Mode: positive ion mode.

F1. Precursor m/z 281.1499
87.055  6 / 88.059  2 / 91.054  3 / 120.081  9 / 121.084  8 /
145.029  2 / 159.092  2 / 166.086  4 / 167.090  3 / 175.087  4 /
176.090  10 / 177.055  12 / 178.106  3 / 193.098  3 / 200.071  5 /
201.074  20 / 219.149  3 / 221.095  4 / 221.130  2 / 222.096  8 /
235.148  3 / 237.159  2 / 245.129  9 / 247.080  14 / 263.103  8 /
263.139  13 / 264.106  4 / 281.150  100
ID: C14H21N2O4+; most likely C14H20N2O4 as [M+H]+. No structure assigned. It comes off at 162 s.

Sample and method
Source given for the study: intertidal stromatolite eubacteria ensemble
MS platform: Q Exactive
Study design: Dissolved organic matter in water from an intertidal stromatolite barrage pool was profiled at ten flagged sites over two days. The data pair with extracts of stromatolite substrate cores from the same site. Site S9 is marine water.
Material: pool water (dissolved organic matter)
Setting: stromatolite barrage pool
Site: S8
Method: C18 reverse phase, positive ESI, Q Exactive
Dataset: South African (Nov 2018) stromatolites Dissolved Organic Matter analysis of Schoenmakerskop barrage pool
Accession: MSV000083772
